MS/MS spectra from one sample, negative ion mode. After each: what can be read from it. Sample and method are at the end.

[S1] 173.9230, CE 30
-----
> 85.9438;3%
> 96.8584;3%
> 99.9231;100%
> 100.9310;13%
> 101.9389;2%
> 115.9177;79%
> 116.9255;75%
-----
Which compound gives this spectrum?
Reads as inorganic or metal-containing ion. Confidence 0.80.

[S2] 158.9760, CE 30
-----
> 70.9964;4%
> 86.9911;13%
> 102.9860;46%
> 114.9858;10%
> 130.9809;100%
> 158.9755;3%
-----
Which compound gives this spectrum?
Likely magnesium adduct ion: MgC3H3O6-. Confidence 0.86.

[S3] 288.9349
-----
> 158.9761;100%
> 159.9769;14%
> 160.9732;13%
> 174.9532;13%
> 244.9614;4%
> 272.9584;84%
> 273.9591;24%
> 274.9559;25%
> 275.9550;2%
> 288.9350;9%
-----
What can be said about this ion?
Reads as inorganic or metal-containing ion. Confidence 0.80.

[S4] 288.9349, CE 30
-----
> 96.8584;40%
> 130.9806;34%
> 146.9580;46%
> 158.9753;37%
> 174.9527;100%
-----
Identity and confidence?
Reads as inorganic or metal-containing ion. A better scan would help confirm this. Confidence 0.78.

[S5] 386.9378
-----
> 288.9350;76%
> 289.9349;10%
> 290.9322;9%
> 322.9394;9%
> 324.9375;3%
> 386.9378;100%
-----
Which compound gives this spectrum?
Reads as inorganic or metal-containing ion. A better scan would help confirm this. Confidence 0.78.

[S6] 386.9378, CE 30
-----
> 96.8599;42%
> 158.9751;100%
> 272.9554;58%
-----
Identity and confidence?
Reads as inorganic or metal-containing ion. Confidence 0.80.

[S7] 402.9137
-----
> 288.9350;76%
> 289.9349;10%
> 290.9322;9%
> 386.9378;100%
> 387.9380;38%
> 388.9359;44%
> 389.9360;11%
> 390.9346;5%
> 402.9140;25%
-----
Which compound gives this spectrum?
Reads as inorganic or metal-containing ion. Confidence 0.80.

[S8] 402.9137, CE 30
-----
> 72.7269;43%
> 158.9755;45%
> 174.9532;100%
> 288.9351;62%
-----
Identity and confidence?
Reads as inorganic or metal-containing ion. A better scan would help confirm this. Confidence 0.78.

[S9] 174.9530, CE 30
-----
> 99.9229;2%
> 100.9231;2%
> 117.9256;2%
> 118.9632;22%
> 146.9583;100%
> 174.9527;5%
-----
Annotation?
Reads as inorganic or metal-containing ion. Confidence 0.80.

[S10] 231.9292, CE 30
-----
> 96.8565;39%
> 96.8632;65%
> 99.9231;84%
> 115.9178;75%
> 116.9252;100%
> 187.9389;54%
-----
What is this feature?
Reads as inorganic or metal-containing ion. Confidence 0.80.

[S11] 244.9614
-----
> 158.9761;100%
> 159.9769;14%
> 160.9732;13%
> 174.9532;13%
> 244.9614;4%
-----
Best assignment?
Reads as inorganic or metal-containing ion. Confidence 0.80.

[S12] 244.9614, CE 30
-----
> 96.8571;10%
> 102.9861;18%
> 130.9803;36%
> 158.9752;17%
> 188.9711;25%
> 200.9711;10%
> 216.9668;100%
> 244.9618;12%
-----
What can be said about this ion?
Reads as inorganic or metal-containing ion. Confidence 0.80.

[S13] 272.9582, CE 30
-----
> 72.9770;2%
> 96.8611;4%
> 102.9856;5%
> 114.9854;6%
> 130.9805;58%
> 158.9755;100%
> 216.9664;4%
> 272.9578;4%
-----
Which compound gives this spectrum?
Reads as inorganic or metal-containing ion. Confidence 0.80.

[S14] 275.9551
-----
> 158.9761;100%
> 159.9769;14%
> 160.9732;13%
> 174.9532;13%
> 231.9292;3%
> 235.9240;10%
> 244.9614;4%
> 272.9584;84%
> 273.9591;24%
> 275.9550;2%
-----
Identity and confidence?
Reads as inorganic or metal-containing ion. Confidence 0.80.

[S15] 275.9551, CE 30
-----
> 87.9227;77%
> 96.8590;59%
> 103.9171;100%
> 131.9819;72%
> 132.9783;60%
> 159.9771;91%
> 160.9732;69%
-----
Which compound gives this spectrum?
Reads as inorganic or metal-containing ion. Confidence 0.80.

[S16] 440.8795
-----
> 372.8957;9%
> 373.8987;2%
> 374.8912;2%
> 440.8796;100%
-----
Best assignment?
Reads as inorganic or metal-containing ion. A better scan would help confirm this. Confidence 0.78.

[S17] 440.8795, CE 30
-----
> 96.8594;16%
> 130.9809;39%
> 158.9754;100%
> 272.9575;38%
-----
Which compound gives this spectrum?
Reads as inorganic or metal-containing ion. Confidence 0.80.

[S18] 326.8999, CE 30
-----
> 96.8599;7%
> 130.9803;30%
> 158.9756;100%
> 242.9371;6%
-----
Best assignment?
Reads as inorganic or metal-containing ion. Confidence 0.80.

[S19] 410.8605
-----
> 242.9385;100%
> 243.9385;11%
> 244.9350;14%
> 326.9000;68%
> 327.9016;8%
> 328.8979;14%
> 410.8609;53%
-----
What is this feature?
Reads as inorganic or metal-containing ion. Confidence 0.80.
